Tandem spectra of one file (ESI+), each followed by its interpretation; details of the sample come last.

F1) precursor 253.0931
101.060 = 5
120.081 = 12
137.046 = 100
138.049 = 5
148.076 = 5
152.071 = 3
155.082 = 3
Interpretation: Likely Deoxyinosine, O=c1[nH]cnc2c1ncn2C1CC(O)C(CO)O1 or a close isomer (C10H12N4O4, [M+H]+). Class: Purine nucleosides. (p = 0.72). RT = 0.4 min.
Peak assignments: 101.060: C5H9O2+; 120.081: C8H10N+; 137.046: C5H5N4O+; 148.076: C9H10NO+
Possible structures for C10H12N4O4 [M+H]+ (probability): Deoxyinosine, O=c1[nH]cnc2c1ncn2C1CC(O)C(CO)O1, p=36%; something else, p=64%

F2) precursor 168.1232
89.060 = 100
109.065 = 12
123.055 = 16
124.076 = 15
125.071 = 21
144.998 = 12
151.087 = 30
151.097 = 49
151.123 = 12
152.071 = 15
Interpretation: [M+NH4]+ of C6H14O4; best candidate, uncertain: Triethylene glycol, OCCOCCOCCO. RT = 0.4 min

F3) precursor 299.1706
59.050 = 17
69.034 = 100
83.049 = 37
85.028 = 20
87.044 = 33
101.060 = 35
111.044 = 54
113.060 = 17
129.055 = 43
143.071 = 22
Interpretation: Tentative composition C12H27O8+. (p = 0.78). RT = 0.4 min.
Peak assignments: 59.050: C3H7O+; 69.034: C4H5O+; 83.049: C5H7O+; 85.028: C4H5O2+; 87.044: C4H7O2+; 101.060: C5H9O2+; 111.044: C6H7O2+; 113.060: C6H9O2+; 129.055: C6H9O3+; 143.071: C7H11O3+

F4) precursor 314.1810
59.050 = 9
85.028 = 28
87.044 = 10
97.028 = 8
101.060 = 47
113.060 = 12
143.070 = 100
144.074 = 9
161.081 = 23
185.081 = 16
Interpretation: Likely formula C12H24O8 ([M+NH4]+, ion C12H28NO8+). (p = 0.81). RT = 0.4 min.
Peak assignments: 59.050: C3H7O+; 85.028: C4H5O2+; 87.044: C4H7O2+; 97.028: C5H5O2+; 101.060: C5H9O2+; 113.060: C6H9O2+; 143.070: C7H11O3+; 161.081: C7H13O4+; 185.081: C9H13O4+

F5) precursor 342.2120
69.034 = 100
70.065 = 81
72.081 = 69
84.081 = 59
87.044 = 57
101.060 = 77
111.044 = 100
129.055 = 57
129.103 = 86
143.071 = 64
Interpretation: Low-mass fragments fit 129.103 C6H13N2O+, 129.055 C6H9O3+, 111.044 C6H7O2+, 101.060 C5H9O2+, 87.044 C4H7O2+, 84.081 C5H10N+, 72.081 C4H10N+, 70.065 C4H8N+, 69.034 C4H5O+. Possible markers: 84.081 (lysine or pipecolate immonium), 70.065 (proline immonium). RT = 0.5 min

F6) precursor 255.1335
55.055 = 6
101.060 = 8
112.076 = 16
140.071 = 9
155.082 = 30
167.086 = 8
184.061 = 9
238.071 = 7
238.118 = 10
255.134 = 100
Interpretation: Tentative composition C12H19N2O4+. (p = 0.56). RT = 0.5 min.
Peak assignments: 55.055: C4H7+; 101.060: C5H9O2+; 112.076: C6H10NO+; 140.071: C7H10NO2+; 155.082: C7H11N2O2+; 184.061: C8H10NO4+ (loss of C4H9N); 255.134: C12H19N2O4+ precursor

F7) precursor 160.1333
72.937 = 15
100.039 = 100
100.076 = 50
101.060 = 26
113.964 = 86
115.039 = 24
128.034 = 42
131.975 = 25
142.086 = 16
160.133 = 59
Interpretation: Tentative composition C8H18NO2+. Much of the strong signal is not assigned to this ion. RT = 0.5 min

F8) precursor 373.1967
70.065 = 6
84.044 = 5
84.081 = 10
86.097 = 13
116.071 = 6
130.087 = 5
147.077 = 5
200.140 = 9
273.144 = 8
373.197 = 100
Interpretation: Tentative composition C17H29N2O7+. This ion alone may not settle the call. (p = 0.53). RT = 0.5 min.
Peak assignments: 70.065: C4H8N+; 84.044: C4H6NO+; 84.081: C5H10N+; 86.097: C5H12N+; 116.071: C5H10NO2+; 130.087: C6H12NO2+; 147.077: C5H11N2O3+; 273.144: C12H21N2O5+; 373.197: C17H29N2O7+ precursor

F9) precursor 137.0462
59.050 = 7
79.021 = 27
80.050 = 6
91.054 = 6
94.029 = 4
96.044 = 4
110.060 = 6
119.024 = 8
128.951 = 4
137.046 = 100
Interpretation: Tentative composition C5H5N4O+. This scan alone may not settle the call. RT = 0.5 min

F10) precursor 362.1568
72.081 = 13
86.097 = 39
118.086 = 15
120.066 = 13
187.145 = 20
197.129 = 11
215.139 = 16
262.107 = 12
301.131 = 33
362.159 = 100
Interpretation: Low-mass fragments fit 120.066 C4H10NO3+, 118.086 C5H12NO2+, 86.097 C5H12N+, 72.081 C4H10N+. Possible markers: 86.097 (leucine or isoleucine immonium). RT = 0.5 min

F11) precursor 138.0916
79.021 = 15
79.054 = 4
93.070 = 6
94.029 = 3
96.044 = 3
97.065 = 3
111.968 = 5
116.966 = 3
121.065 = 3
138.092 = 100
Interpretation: Tentative composition C8H12NO+. This scan alone may not settle the call. RT = 0.5 min

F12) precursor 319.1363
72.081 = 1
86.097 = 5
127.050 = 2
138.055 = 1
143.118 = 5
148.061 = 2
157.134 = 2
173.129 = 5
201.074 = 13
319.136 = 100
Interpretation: Low-mass fragments fit 173.129 C8H17N2O2+, 157.134 C8H17N2O+, 148.061 C5H10NO4+, 143.118 C7H15N2O+, 138.055 C7H8NO2+, 127.050 C5H7N2O2+, 86.097 C5H12N+, 72.081 C4H10N+. Possible markers: 86.097 (leucine or isoleucine immonium). RT = 0.5 min

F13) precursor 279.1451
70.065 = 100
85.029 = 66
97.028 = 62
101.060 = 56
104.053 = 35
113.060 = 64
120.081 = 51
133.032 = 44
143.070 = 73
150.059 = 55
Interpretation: Low-mass fragments fit 143.070 C7H11O3+, 120.081 C8H10N+, 113.060 C6H9O2+, 101.060 C5H9O2+, 85.029 C4H5O2+, 70.065 C4H8N+. Possible markers: 120.081 (phenylalanine immonium), 70.065 (proline immonium). Candidate ion formulas, none certain: C13H19N4O3+ (score 0.21, explains 70%). RT = 0.5 min

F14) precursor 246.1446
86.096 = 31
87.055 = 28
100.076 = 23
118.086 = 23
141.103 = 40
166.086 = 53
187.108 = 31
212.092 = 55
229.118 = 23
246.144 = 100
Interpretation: Likely formula C10H19N3O4 ([M+H]+, ion C10H20N3O4+). Class: Carboxylic acids and derivatives. (p = 0.95). RT = 0.5 min.
Peak assignments: 86.096: C5H12N+; 87.055: C3H7N2O+; 100.076: C5H10NO+; 118.086: C5H12NO2+; 141.103: C7H13N2O+; 166.086: C9H12NO2+ (loss of CH8N2O2); 187.108: C8H15N2O3+ (loss of C2H5NO); 229.118: C10H17N2O4+ (loss of NH3); 246.144: C10H20N3O4+ precursor
Possible structures for C10H19N3O4 [M+H]+ (probability): Asparaginyl-Isoleucine, CCC(C)C(NC(=O)C(N)CC(N)=O)C(=O)O, p=18%; Asn-Leu, CC(C)CC(NC(=O)C(N)CC(N)=O)C(=O)O, p=4%; something else, p=78%

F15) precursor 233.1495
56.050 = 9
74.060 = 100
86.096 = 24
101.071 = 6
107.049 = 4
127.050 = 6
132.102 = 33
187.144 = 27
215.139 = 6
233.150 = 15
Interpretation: Likely formula C10H20N2O4 ([M+H]+, ion C10H21N2O4+). Class: Carboxylic acids and derivatives. (p = 0.98). RT = 0.5 min.
Peak assignments: 56.050: C3H6N+; 74.060: C3H8NO+; 86.096: C5H12N+; 101.071: C4H9N2O+; 127.050: C5H7N2O2+; 132.102: C6H14NO2+; 187.144: C9H19N2O2+ (loss of CH2O2); 215.139: C10H19N2O3+ (loss of H2O); 233.150: C10H21N2O4+ precursor
Possible structures for C10H20N2O4 [M+H]+ (probability): Threonylleucine, CC(C)CC(NC(=O)C(N)C(C)O)C(=O)O, p=30%; Thr-Ile, CCC(C)C(NC(=O)C(N)C(C)O)C(=O)O, p=10%; something else, p=60%

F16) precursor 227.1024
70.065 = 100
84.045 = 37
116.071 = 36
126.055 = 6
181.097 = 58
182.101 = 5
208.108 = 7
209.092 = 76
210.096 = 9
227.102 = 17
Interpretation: Likely Cyclo(Pro-Glu), O=C(O)CCC1NC(=O)C2CCCN2C1=O or a close isomer (C10H14N2O4, [M+H]+). Class: Carboxylic acids and derivatives. (p = 0.74). RT = 0.6 min.
Peak assignments: 70.065: C4H8N+; 84.045: C4H6NO+; 116.071: C5H10NO2+; 126.055: C6H8NO2+; 181.097: C9H13N2O2+ (loss of CH2O2); 209.092: C10H13N2O3+ (loss of H2O); 227.102: C10H15N2O4+ precursor
Possible structures for C10H14N2O4 [M+H]+ (probability): Cyclo(Pro-Glu), O=C(O)CCC1NC(=O)C2CCCN2C1=O, p=74%; something else, p=26%

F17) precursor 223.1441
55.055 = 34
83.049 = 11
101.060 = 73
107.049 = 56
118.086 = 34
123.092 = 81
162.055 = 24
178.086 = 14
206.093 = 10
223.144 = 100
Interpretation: Tentative composition C12H19N2O2+. (p = 0.87). RT = 0.6 min.
Peak assignments: 55.055: C4H7+; 83.049: C5H7O+; 101.060: C5H9O2+; 107.049: C7H7O+; 118.086: C5H12NO2+; 123.092: C7H11N2+; 178.086: C10H12NO2+ (loss of C2H7N); 223.144: C12H19N2O2+ precursor

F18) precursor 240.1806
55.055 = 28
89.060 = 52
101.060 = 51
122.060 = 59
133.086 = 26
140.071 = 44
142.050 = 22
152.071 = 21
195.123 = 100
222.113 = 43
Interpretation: Tentative composition C10H26NO5+. RT = 0.6 min

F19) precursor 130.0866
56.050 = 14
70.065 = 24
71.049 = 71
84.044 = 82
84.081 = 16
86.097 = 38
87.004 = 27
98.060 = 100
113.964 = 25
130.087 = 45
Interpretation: Likely formula C6H11NO2 ([M+H]+, ion C6H12NO2+). (p = 0.74). RT = 0.6 min.
Peak assignments: 56.050: C3H6N+ (loss of C3H6O2); 70.065: C4H8N+ (loss of C2H4O2); 71.049: C4H7O+ (loss of C2H5NO); 84.044: C4H6NO+ (loss of C2H6O); 84.081: C5H10N+ (loss of CH2O2); 86.097: C5H12N+ (loss of CO2); 98.060: C5H8NO+ (loss of CH4O); 130.087: C6H12NO2+ precursor

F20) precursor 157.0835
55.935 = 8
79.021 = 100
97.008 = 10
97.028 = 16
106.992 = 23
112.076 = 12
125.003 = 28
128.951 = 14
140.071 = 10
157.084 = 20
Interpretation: Tentative composition C6H14NaO3+. This scan alone may not settle the call. Much of the strong signal is not assigned to this ion. RT = 0.6 min

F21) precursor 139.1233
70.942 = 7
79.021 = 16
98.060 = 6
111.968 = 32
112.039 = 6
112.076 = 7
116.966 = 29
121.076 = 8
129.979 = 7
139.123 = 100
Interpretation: Tentative composition C8H15N2+. The call may need more than this one scan. RT = 0.6 min

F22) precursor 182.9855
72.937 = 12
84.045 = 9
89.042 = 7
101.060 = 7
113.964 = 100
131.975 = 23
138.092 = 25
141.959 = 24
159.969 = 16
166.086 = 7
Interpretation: Reads as inorganic or metal-containing ion. (p = 0.80). RT = 0.6 min

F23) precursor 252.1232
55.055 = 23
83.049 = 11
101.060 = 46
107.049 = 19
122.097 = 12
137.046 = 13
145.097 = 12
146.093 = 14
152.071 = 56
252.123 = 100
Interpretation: The ion is C13H18NO4+. This scan alone may not settle the call. (p = 0.95). RT = 0.7 min.
Peak assignments: 55.055: C4H7+; 83.049: C5H7O+; 101.060: C5H9O2+; 107.049: C7H7O+; 122.097: C8H12N+; 152.071: C8H10NO2+; 252.123: C13H18NO4+ precursor

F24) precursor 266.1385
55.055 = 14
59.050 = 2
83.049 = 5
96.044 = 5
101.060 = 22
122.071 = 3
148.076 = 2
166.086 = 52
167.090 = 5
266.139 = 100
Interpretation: Tentative composition C14H20NO4+. (p = 0.83). RT = 0.7 min.
Peak assignments: 55.055: C4H7+; 59.050: C3H7O+; 83.049: C5H7O+; 96.044: C5H6NO+; 101.060: C5H9O2+; 166.086: C9H12NO2+; 266.139: C14H20NO4+ precursor

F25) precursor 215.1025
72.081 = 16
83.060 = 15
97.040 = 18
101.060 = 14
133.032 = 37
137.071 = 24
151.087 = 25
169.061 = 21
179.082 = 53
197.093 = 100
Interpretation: Likely formula C9H14N2O4 ([M+H]+, ion C9H15N2O4+). (p = 0.89). RT = 0.7 min.
Peak assignments: 72.081: C4H10N+; 83.060: C4H7N2+; 97.040: C4H5N2O+; 101.060: C5H9O2+; 137.071: C7H9N2O+ (loss of C2H6O3); 151.087: C8H11N2O+ (loss of CH2O2 + H2O); 169.061: C7H9N2O3+ (loss of C2H6O); 179.082: C9H11N2O2+ (loss of 2 H2O); 197.093: C9H13N2O3+ (loss of H2O)
Possible structures for C9H14N2O4 [M+H]+ (probability): O=C(O)CCCC1OCC2NC(=O)NC21 (in silico), p=9%; O=C1NC(O)C=CN1C1CCC(CO)O1, p=4%; O=C(O)CCC1(C2CC2)NC(O)NC1=O, p=3%; something else, p=84%

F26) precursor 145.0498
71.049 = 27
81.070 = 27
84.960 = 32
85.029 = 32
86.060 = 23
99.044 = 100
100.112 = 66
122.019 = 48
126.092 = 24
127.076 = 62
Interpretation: Tentative composition C6H9O4+. Much of the strong signal is not assigned to this ion. RT = 0.7 min

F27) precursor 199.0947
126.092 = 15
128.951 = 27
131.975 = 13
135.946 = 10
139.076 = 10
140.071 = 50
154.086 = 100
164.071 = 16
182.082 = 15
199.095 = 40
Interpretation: Tentative composition C8H16NaO4+. This ion alone may not settle the call. Much of the strong signal is not assigned to this ion. RT = 0.7 min

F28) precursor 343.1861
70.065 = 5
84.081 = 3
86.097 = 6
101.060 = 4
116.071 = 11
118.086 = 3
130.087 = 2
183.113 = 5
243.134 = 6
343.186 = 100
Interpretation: Tentative composition C16H27N2O6+. This scan alone may not settle the call. (p = 0.72). RT = 0.7 min.
Peak assignments: 70.065: C4H8N+; 84.081: C5H10N+; 86.097: C5H12N+; 101.060: C5H9O2+; 116.071: C5H10NO2+; 118.086: C5H12NO2+; 130.087: C6H12NO2+; 183.113: C9H15N2O2+; 243.134: C11H19N2O4+; 343.186: C16H27N2O6+ precursor

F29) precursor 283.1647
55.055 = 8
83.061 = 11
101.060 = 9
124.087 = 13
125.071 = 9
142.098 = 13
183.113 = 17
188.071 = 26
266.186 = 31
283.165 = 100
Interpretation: Tentative composition C14H23N2O4+. This scan alone may not settle the call. (p = 0.81). RT = 0.7 min.
Peak assignments: 55.055: C4H7+; 83.061: C4H7N2+; 101.060: C5H9O2+; 125.071: C6H9N2O+; 183.113: C9H15N2O2+; 188.071: C11H10NO2+ (loss of C3H13NO2); 283.165: C14H23N2O4+ precursor

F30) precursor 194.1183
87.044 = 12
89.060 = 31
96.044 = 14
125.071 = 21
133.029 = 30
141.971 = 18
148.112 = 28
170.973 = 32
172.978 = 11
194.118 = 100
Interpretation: Tentative composition C11H16NO2+. This scan alone may not settle the call. RT = 0.7 min

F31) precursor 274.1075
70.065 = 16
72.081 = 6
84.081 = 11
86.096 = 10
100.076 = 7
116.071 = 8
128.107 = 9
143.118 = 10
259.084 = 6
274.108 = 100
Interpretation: Tentative composition C15H16NO4+. (p = 0.58). RT = 0.7 min.
Peak assignments: 70.065: C4H8N+; 72.081: C4H10N+; 84.081: C5H10N+; 100.076: C5H10NO+; 116.071: C5H10NO2+; 259.084: C14H13NO4+•; 274.108: C15H16NO4+ precursor
Possible structures for C15H15NO4 [M+H]+ (probability): 7-(2-oxo-2-pyrrolidin-1-ylethoxy)chromen-2-one, O=C(COc1ccc2ccc(=O)oc2c1)N1CCCC1, p=15%; something else, p=85%

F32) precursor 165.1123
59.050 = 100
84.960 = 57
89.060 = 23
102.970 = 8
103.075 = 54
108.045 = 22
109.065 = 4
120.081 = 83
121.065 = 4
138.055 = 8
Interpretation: Low-mass fragments fit 120.081 C8H10N+, 103.075 C5H11O2+, 89.060 C4H9O2+, 59.050 C3H7O+. Possible markers: 120.081 (phenylalanine immonium), 89.060 (polyethylene glycol unit). RT = 0.7 min

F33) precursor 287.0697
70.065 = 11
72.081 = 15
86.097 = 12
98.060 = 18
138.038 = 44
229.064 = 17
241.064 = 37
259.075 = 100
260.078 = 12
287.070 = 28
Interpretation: Likely formula C11H14N2O5S ([M+H]+, ion C11H15N2O5S+). (p = 0.74). RT = 0.7 min.
Peak assignments: 70.065: C4H8N+; 72.081: C4H10N+; 86.097: C5H12N+; 98.060: C5H8NO+; 138.038: C7H8NS+; 229.064: C9H13N2O3S+ (loss of C2H2O2); 241.064: C10H13N2O3S+ (loss of CH2O2); 259.075: C10H15N2O4S+ (loss of CO); 287.070: C11H15N2O5S+ precursor

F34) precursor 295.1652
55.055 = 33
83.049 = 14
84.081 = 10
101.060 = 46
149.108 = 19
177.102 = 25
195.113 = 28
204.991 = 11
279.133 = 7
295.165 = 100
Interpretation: Tentative composition C15H23N2O4+. (p = 0.81). RT = 0.7 min.
Peak assignments: 55.055: C4H7+; 83.049: C5H7O+; 84.081: C5H10N+; 101.060: C5H9O2+; 149.108: C9H13N2+; 177.102: C10H13N2O+; 195.113: C10H15N2O2+; 295.165: C15H23N2O4+ precursor
